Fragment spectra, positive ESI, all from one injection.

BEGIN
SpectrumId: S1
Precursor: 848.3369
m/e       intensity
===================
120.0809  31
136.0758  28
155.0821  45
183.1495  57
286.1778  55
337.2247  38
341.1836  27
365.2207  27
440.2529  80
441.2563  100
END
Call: Fragments with one fitting formula: 136.0758 C8H10NO+, 120.0809 C8H10N+. tR 5.0 min.

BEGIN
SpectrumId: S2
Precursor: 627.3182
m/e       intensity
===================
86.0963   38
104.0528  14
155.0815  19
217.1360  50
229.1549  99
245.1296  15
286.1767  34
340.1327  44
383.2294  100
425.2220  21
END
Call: Fragments with one fitting formula: 155.0815 C7H11N2O2+, 86.0963 C5H12N+. Ranked ion formulas (unconfirmed): C28H47N6O8S+, score 0.08. tR 5.0 min.

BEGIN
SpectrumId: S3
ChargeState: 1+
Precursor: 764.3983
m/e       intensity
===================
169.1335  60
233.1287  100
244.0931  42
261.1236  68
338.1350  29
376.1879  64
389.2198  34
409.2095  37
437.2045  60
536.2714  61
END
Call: Tentative composition C39H54N7O9+. tR 5.0 min.
Peak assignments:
169.1335: C9H17N2O+
233.1287: C13H17N2O2+
261.1236: C14H17N2O3+
536.2714: C25H38N5O8+

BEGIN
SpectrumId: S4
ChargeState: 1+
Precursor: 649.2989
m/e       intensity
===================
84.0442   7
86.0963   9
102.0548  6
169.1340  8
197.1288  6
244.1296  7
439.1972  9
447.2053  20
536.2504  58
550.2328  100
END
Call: Fragments with one fitting formula: 169.1340 C9H17N2O+, 102.0548 C4H8NO2+, 86.0963 C5H12N+, 84.0442 C4H6NO+. tR 5.0 min.

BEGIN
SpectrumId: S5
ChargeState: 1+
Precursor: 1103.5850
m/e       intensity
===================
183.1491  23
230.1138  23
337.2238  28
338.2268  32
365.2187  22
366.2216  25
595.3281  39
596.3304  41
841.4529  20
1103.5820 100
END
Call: Unknown. tR 5.1 min.

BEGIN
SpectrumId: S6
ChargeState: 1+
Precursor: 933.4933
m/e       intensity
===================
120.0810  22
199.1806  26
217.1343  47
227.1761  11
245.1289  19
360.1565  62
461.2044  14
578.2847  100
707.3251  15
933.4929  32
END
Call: Fragments with one fitting formula: 120.0810 C8H10N+. tR 5.2 min.

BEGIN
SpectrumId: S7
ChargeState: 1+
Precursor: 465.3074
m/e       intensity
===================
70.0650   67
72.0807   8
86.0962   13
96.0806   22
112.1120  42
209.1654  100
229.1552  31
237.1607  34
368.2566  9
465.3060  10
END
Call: Fragments with one fitting formula: 112.1120 C7H14N+, 96.0806 C6H10N+, 86.0962 C5H12N+, 72.0807 C4H10N+, 70.0650 C4H8N+. Ranked ion formulas (unconfirmed): C24H41N4O5+, score 0.28. tR 5.2 min.

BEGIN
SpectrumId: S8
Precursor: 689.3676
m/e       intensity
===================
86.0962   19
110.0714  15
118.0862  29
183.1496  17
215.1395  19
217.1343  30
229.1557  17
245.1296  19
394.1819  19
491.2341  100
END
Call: Fragments with one fitting formula: 118.0862 C5H12NO2+, 110.0714 C5H8N3+, 86.0962 C5H12N+. tR 5.2 min.

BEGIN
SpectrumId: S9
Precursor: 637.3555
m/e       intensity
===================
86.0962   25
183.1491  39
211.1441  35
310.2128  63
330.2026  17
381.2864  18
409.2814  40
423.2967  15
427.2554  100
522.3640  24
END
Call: Likely formula C30H48N6O9 ([M+H]+, ion C30H49N6O9+). Class: Polypeptides. tR 5.2 min.
Peak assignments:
86.0962: C5H12N+
183.1491: C10H19N2O+
211.1441: C11H19N2O2+
310.2128: C16H28N3O3+
330.2026: C15H28N3O5+
381.2864: C20H37N4O3+
409.2814: C21H37N4O4+
427.2554: C20H35N4O6+
522.3640: C27H48N5O5+
Structure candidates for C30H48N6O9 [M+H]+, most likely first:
7% CCC(C)C(NC(=O)C1CCCN1C(=O)C1CCCN1C(=O)C(NC(=O)C1CCC(=O)N1)C(C)C)C(=O)NC(C(=O)O)C(C)O (in silico)
7% CC(C)CC(NC(=O)C1CCCN1C(=O)C1CCCN1C(=O)C(NC(=O)C1CCC(=O)N1)C(C)C)C(=O)NC(C(=O)O)C(C)O (in silico)
86% not listed

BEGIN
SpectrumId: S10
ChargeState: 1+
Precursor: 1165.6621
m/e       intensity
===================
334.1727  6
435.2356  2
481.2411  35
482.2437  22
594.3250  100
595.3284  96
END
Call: The ion is C60H90N10NaO12+. This ion alone may not settle the call. Some main peaks are unassigned, so the spectrum may be mixed. tR 5.3 min.

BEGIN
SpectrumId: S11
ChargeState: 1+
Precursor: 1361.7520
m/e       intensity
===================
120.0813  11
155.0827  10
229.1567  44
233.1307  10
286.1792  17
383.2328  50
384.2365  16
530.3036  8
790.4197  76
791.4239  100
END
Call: Fragments with one fitting formula: 120.0813 C8H10N+. tR 5.3 min.

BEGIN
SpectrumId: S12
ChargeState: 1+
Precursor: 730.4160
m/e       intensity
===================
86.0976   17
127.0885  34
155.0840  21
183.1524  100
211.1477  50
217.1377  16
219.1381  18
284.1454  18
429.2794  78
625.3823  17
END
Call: Likely formula C36H55N7O9 ([M+H]+, ion C36H56N7O9+). Class: Polypeptides. tR 5.3 min.
Peak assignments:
211.1477: C16H19+
219.1381: C14H19O2+
625.3823: C31H53N4O9+

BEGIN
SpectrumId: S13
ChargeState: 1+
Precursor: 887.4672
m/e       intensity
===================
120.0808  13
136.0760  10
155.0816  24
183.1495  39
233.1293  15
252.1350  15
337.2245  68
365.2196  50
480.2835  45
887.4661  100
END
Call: Likely formula C46H62N8O10 ([M+H]+, ion C46H63N8O10+). Class: Carboxylic acids and derivatives. tR 5.4 min.
Peak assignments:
120.0808: C8H10N+
136.0760: C8H10NO+
155.0816: C7H11N2O2+
183.1495: C10H19N2O+
233.1293: C13H17N2O2+
252.1350: C12H18N3O3+
887.4661: precursor
Structure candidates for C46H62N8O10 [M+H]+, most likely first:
30% CCC(C)C(NC(=O)C1CCCN1C(=O)CNC(=O)C1CCCN1C(=O)C(Cc1ccccc1)NC(=O)C1CCCN1C(=O)C(N)Cc1ccc(O)cc1)C(=O)N1CCCC1C(=O)O
3% CC(C)CC(NC(=O)C1CCCN1C(=O)CNC(=O)C1CCCN1C(=O)C(Cc1ccccc1)NC(=O)C1CCCN1C(=O)C(N)Cc1ccc(O)cc1)C(=O)N1CCCC1C(=O)O (in silico)
67% not listed

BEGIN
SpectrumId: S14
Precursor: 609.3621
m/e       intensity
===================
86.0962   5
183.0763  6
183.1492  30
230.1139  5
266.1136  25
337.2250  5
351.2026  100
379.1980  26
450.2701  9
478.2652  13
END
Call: Likely formula C29H48N6O8 ([M+H]+, ion C29H49N6O8+). tR 5.4 min.
Peak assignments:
86.0962: C5H12N+
183.0763: C8H11N2O3+
183.1492: C10H19N2O+
230.1139: C9H16N3O4+
266.1136: C12H16N3O4+
379.1980: C18H27N4O5+
450.2701: C22H36N5O5+
478.2652: C23H36N5O6+

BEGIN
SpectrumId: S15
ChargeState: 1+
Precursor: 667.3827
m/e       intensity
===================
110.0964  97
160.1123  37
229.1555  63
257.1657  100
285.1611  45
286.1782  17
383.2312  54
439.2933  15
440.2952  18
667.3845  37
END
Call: Fragments with one fitting formula: 160.1123 C11H14N+, 110.0964 C7H12N+. tR 5.5 min.

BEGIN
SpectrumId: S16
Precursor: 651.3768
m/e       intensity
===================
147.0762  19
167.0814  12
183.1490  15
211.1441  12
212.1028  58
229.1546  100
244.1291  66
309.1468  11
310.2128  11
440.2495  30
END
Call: Fragments with one fitting formula: 167.0814 C8H11N2O2+, 147.0762 C5H11N2O3+. tR 5.5 min.

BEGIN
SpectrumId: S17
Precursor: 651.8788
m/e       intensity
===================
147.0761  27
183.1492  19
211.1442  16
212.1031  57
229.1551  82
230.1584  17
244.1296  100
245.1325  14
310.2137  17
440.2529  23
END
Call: Fragments with one fitting formula: 147.0761 C5H11N2O3+. tR 5.5 min.

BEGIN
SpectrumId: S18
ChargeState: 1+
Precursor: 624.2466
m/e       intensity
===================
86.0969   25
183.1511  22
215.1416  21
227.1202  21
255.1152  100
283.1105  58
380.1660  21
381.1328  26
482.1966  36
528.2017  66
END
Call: Likely formula C29H39N5O7S ([M+Na]+, ion C29H39N5NaO7S+). A better scan would help confirm this. tR 5.5 min.
Peak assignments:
86.0969: C5H12N+
215.1416: C13H17N3+•
Structure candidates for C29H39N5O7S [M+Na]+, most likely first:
15% CSCCC(NC(=O)C1CCC(=O)N1)C(=O)N1CCCC1C(=O)NC(Cc1ccccc1)C(=O)N1CCCC1C(=O)O (in silico)
85% not listed

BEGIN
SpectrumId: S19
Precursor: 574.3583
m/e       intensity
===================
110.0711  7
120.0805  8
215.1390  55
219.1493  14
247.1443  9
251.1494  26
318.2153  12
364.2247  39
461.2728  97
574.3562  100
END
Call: Fragments with one fitting formula: 120.0805 C8H10N+, 110.0711 C5H8N3+. tR 5.6 min.

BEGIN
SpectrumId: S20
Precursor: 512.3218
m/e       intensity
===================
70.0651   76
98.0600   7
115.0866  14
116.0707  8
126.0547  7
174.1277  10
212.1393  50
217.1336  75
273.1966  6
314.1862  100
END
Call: Fragments with one fitting formula: 174.1277 C12H16N+, 126.0547 C6H8NO2+, 116.0707 C5H10NO2+, 115.0866 C5H11N2O+, 98.0600 C5H8NO+, 70.0651 C4H8N+. tR 5.6 min.

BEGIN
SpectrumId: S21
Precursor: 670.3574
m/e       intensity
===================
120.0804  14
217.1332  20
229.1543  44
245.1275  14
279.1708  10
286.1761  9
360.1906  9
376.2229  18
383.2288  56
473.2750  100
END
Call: Tentative composition C33H48N7O8+. tR 5.7 min.
Peak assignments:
120.0804: C8H10N+
217.1332: C13H17N2O+
229.1543: C11H21N2O3+
245.1275: C14H17N2O2+
279.1708: C15H23N2O3+
286.1761: C13H24N3O4+
383.2288: C18H31N4O5+
473.2750: C25H37N4O5+

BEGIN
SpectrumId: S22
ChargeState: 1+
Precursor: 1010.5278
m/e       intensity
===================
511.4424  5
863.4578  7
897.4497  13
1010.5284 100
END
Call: Tentative composition C51H73N9NaO11+. This ion alone may not settle the call. tR 5.7 min.

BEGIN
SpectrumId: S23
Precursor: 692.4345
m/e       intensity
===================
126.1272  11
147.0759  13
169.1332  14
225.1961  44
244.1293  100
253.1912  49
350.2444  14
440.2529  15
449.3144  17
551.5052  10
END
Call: Fragments with one fitting formula: 147.0759 C5H11N2O3+, 126.1272 C8H16N+. tR 5.7 min.

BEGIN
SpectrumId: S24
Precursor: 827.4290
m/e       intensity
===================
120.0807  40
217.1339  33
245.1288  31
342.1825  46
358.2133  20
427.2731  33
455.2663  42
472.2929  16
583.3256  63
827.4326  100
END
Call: Likely formula C40H58N8O11 ([M+H]+, ion C40H59N8O11+). tR 5.7 min.
Peak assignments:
120.0807: C8H10N+
217.1339: C13H17N2O+
245.1288: C14H17N2O2+
358.2133: C20H28N3O3+
827.4326: precursor

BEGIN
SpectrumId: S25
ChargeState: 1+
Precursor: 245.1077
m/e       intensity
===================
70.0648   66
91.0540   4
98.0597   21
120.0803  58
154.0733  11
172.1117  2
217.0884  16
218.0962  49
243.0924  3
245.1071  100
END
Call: Likely formula C17H12N2 ([M+H]+, ion C17H13N2+). tR 5.8 min.

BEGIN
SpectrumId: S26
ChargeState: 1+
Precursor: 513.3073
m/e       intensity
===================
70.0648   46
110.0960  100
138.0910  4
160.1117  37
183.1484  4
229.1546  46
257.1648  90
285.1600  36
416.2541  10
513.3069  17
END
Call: Likely formula C28H40N4O5 ([M+H]+, ion C28H41N4O5+). tR 5.8 min.
Peak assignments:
70.0648: C4H8N+
110.0960: C7H12N+
138.0910: C8H12NO+
160.1117: C11H14N+
183.1484: C10H19N2O+
229.1546: C11H21N2O3+
257.1648: C16H21N2O+
285.1600: C17H21N2O2+
416.2541: C23H34N3O4+ (C5H7NO lost)
513.3069: precursor

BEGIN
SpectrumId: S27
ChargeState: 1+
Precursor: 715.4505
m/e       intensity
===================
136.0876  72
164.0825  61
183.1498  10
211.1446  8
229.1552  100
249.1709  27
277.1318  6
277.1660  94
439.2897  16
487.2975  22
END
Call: Not annotated. tR 5.9 min.

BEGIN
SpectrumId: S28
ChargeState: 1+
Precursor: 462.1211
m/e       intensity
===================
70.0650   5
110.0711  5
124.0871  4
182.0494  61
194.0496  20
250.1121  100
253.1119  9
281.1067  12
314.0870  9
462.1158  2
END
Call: Likely 2-methylthio-N(6)-dimethylallyladenine 5'-monophosphate, CSc1nc(NCC=C(C)C)c2ncn(C3OC(COP(=O)(O)O)C(O)C3O)c2n1 (C16H24N5O7PS, [M+H]+). Class: Purine nucleotides. tR 6.0 min.
Peak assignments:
70.0650: C4H8N+
110.0711: C5H8N3+
182.0494: C6H8N5S+
194.0496: C7H8N5S+
250.1121: C11H16N5S+
253.1119: C11H17N4OS+
281.1067: C12H17N4O2S+
462.1158: precursor
Structure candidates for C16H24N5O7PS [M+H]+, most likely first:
74% 2-methylthio-N(6)-dimethylallyladenine 5'-monophosphate, CSc1nc(NCC=C(C)C)c2ncn(C3OC(COP(=O)(O)O)C(O)C3O)c2n1
26% not listed

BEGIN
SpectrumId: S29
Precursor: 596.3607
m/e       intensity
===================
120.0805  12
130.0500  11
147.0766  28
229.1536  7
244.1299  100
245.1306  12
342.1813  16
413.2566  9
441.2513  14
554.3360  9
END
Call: Fragments with one fitting formula: 147.0766 C5H11N2O3+, 130.0500 C5H8NO3+, 120.0805 C8H10N+. tR 6.0 min.

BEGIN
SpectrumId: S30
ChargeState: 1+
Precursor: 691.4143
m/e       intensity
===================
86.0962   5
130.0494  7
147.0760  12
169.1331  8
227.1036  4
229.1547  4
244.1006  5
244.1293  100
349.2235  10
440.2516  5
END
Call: Fragments with one fitting formula: 147.0760 C5H11N2O3+, 130.0494 C5H8NO3+, 86.0962 C5H12N+. tR 6.0 min.

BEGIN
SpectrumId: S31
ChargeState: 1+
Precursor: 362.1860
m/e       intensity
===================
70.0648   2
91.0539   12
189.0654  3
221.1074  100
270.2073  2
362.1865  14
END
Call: Tentative composition C22H24N3O2+. tR 6.1 min.
Peak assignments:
91.0539: C7H7+
221.1074: C15H13N2+
362.1865: precursor

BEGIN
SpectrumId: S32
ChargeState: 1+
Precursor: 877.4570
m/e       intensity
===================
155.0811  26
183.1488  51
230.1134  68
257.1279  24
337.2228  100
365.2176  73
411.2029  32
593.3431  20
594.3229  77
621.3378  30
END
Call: Not annotated. tR 6.2 min.

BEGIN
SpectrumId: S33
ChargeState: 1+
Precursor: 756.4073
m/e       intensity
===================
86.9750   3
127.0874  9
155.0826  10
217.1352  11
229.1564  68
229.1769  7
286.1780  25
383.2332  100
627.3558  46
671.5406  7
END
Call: Tentative composition C41H54N7O7+. A better scan would help confirm this. tR 6.2 min.
Peak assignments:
127.0874: C6H11N2O+
229.1564: C14H19N3+•
229.1769: C9H21N6O+
286.1780: C14H20N7+
383.2332: C23H31N2O3+
627.3558: C37H47N4O5+

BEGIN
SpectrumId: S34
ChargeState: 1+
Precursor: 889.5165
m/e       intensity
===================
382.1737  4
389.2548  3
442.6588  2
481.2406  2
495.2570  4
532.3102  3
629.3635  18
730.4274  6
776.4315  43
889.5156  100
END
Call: Likely formula C45H70N8O9 ([M+Na]+, ion C45H70N8NaO9+). This ion alone may not settle the call. tR 6.3 min.

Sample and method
Source: Escherichia coli
Acquired on: Orbitrap ID-X
Medium: LB
Method: Orbitrap ID-X LC-MS/MS
Extract: methanol pellet extraction
Dataset: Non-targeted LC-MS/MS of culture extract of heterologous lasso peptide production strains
